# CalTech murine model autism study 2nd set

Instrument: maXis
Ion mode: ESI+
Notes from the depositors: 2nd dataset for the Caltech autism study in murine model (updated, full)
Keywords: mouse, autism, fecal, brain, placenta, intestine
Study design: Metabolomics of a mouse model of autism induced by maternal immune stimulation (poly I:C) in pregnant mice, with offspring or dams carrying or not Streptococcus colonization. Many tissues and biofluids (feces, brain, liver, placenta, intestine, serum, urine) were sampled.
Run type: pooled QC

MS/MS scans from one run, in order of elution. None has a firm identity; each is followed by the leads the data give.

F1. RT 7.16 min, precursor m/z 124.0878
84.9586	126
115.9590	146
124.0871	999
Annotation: Tentative composition C6H10N3+.

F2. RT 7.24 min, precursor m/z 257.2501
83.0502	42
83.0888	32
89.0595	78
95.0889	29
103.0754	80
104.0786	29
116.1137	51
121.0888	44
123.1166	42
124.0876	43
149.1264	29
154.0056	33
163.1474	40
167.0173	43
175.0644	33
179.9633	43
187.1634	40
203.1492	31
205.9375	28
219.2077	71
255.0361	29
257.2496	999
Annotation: The ion is C16H33O2+. This scan alone may not settle the call.

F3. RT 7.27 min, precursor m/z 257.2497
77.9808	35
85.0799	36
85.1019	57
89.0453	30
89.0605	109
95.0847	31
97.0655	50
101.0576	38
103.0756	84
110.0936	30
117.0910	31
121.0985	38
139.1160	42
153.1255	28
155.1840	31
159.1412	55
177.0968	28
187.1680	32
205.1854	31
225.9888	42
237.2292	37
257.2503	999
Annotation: Tentative composition C16H33O2+.

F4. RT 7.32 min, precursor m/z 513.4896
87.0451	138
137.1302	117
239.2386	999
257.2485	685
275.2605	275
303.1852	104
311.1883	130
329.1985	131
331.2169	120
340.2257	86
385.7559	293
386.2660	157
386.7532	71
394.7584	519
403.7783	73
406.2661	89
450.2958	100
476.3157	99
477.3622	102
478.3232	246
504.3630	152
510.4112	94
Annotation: Tentative composition C32H65O4+. Some main peaks are unassigned, so the spectrum may be mixed.

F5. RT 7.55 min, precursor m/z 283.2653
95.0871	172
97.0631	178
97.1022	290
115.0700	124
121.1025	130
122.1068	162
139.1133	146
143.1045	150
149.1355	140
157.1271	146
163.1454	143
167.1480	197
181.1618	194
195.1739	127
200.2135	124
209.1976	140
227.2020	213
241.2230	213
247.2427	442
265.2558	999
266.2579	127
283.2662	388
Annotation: A weak lead: FA 18:1, C18H34O2, [M+H]+. Estimated probability 0.54.
Peaks: 95.0871: C7H11+ (C11H24O2 lost); 97.1022: C7H13+ (C11H22O2 lost); 121.1025: C9H13+ (C9H22O2 lost); 139.1133: C9H15O+ (C9H20O lost); 181.1618: C12H21O+ (C6H14O lost); 195.1739: C13H23O+ (C5H12O lost); 227.2020: C14H27O2+ (C4H8 lost); 247.2427: C18H31+ (2 H2O lost); 265.2558: C18H33O+ (H2O lost); 283.2662: C18H35O2+ (precursor)

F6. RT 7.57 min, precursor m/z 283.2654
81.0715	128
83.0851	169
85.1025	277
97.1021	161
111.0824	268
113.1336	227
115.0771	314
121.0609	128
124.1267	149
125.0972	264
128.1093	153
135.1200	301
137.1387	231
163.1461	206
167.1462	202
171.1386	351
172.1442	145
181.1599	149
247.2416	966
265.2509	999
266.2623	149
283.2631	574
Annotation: The ion is C18H35O2+. Estimated probability 0.98.
Peaks: 81.0715: C6H9+; 83.0851: C6H11+; 85.1025: C6H13+ (C12H22O2 lost); 97.1021: C7H13+ (C11H22O2 lost); 111.0824: C7H11O+ (C11H24O lost); 113.1336: C8H17+ (C10H18O2 lost); 115.0771: C6H11O2+ (C12H24 lost); 125.0972: C8H13O+ (C10H22O lost); 171.1386: C10H19O2+ (C8H16 lost); 181.1599: C12H21O+ (C6H14O lost); 247.2416: C18H31+ (2 H2O lost); 283.2631: C18H35O2+ (precursor)
Chance of each structure for C18H34O2 [M+H]+: 5-tetradecyloxolan-2-one, CCCCCCCCCCCCCCC1CCC(=O)O1 25%; 6-tridecyloxan-2-one, CCCCCCCCCCCCCC1CCCC(=O)O1 3%; something else 72%

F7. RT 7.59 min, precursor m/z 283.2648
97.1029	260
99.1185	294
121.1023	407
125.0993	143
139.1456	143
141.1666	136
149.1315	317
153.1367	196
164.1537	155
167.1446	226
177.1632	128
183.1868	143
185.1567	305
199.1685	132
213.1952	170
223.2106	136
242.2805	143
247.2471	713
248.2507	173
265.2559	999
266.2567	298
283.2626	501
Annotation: The ion is C18H35O2+.

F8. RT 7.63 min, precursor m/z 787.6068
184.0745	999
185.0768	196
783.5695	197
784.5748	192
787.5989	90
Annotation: The ion is C44H85NO8P+. Likely class: Glycerophospholipids. The selected precursor is its M+1 isotope peak. Estimated probability 0.97.

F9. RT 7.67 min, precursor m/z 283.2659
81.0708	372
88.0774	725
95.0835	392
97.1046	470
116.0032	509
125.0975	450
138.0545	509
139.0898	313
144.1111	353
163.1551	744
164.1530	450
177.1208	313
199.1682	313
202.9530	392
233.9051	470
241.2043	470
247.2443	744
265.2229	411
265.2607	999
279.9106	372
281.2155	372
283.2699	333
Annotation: The ion is C18H35O2+. This scan alone may not settle the call. Some main peaks are unassigned, so the spectrum may be mixed.

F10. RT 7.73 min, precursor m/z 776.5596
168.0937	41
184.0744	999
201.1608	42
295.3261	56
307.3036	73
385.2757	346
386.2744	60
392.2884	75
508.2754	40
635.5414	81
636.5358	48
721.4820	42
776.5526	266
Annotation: Tentative composition C45H79NO7P+. Estimated probability 0.88.
Peaks: 184.0744: C5H15NO4P+; 307.3036: C21H39O+; 386.2744: C24H36NO3+

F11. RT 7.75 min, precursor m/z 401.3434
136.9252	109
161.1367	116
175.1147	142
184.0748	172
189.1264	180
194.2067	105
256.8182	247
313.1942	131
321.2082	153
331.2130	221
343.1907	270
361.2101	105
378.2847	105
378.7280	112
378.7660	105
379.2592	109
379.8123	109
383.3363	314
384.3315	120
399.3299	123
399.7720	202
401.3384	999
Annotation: Precursor loses H2O to 383.3363.

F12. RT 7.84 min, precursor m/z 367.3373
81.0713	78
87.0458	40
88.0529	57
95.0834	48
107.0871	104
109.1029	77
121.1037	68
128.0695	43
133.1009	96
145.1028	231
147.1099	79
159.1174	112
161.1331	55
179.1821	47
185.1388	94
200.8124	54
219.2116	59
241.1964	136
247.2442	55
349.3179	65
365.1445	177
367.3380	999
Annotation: Tentative composition C27H43+. Likely class: Steroids and steroid derivatives. Estimated probability 0.86.
Peaks: 81.0713: C6H9+; 107.0871: C8H11+; 109.1029: C8H13+; 121.1037: C9H13+; 133.1009: C10H13+; 145.1028: C11H13+; 159.1174: C12H15+; 161.1331: C12H17+; 179.1821: C13H23+ (C14H20 lost); 219.2116: C16H27+ (C11H16 lost); 241.1964: C18H25+ (C9H18 lost); 247.2442: C18H31+ (C9H12 lost); 367.3380: C27H43+ (precursor)
Chance of each structure: 4beta-hydroxy-cholesterol (LMST01010014), CC(C)CCCC(C)C1CCC2C3CC=C4C(O)C(O)CCC4(C)C3CCC12C as [M+H-2H2O]+ 7%; CC(C)CCCC(C)C1CCC2C3=CC=C4C=CCCC4(C)C3CCC21C as [M+H]+ 4%; 25-Hydroxycholesterol, CC(CCCC(C)(C)O)C1CCC2C3CC=C4CC(O)CCC4(C)C3CCC12C as [M+H-2H2O]+ 4%; cholest-5-ene-3beta,24-diol, CC(C)C(O)CCC(C)C1CCC2C3CC=C4CC(O)CCC4(C)C3CCC12C as [M+H-2H2O]+ 3%; something else 82%

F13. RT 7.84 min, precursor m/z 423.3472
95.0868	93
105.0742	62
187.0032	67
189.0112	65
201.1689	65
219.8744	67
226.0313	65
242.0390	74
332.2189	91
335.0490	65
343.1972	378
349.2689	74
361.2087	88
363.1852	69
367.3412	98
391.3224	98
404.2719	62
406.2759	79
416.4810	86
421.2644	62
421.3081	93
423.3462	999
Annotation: Precursor loses CH4O to 391.3224. Small ions: 95.0868 C7H11+.

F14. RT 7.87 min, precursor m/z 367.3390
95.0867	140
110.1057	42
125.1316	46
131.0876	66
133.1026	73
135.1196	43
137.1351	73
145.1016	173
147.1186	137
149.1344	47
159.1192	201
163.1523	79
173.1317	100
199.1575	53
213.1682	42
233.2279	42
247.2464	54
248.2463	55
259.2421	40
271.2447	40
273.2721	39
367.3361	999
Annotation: Tentative composition C27H43+. Estimated probability 0.68.
Peaks: 95.0867: C7H11+; 125.1316: C9H17+; 131.0876: C10H11+; 133.1026: C10H13+; 137.1351: C10H17+; 145.1016: C11H13+; 147.1186: C11H15+; 149.1344: C11H17+; 159.1192: C12H15+; 173.1317: C13H17+ (C14H26 lost); 233.2279: C17H29+ (C10H14 lost); 259.2421: C19H31+ (C8H12 lost); 271.2447: C20H31+ (C7H12 lost); 367.3361: C27H43+ (precursor)
Chance of each structure for C27H46O2 [M+H-2H2O]+: 22R-hydroxycholesterol (LMST01010086), CC(C)CCC(O)C(C)C1CCC2C3CC=C4CC(O)CCC4(C)C3CCC12C 22%; something else 78%

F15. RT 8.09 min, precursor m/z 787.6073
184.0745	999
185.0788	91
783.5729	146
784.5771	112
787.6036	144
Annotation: Tentative composition C44H85NO8P+. The selected precursor is its M+1 isotope peak. Estimated probability 0.89.

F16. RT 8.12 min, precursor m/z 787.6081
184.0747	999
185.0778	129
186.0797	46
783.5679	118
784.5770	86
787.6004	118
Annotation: Tentative composition C44H85NO8P+. The selected precursor is its M+1 isotope peak. Estimated probability 0.89.

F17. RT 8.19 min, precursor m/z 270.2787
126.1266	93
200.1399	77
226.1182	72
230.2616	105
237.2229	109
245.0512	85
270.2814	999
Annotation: Tentative composition C17H36NO+. This scan alone may not settle the call.

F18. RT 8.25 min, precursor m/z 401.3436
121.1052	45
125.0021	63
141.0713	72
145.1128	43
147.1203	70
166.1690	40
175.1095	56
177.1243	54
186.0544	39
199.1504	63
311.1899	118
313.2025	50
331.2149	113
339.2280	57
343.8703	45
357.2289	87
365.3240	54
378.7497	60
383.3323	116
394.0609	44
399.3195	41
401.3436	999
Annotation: Tentative composition C27H45O2+.

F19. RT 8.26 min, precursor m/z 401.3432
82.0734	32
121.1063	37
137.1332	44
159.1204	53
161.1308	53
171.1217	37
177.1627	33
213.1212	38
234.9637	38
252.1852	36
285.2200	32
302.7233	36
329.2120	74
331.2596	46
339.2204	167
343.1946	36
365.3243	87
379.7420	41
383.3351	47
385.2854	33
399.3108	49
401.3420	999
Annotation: Tentative composition C27H45O2+.

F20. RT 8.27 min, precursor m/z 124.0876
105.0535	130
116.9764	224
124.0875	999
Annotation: Tentative composition C6H10N3+. This scan alone may not settle the call.

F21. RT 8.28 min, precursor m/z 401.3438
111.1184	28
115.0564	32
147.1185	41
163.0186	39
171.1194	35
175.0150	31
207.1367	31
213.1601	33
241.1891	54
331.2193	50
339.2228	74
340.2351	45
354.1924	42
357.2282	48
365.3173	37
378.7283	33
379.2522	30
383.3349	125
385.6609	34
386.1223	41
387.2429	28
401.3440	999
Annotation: Tentative composition C27H45O2+.

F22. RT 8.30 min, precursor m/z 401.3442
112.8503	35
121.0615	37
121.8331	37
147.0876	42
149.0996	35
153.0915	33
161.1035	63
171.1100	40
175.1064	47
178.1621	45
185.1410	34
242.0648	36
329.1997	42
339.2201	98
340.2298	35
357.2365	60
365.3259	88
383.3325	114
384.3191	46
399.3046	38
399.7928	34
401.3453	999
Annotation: Precursor loses NH3 to 384.3191, H2O to 383.3325, 2 H2O to 365.3259.
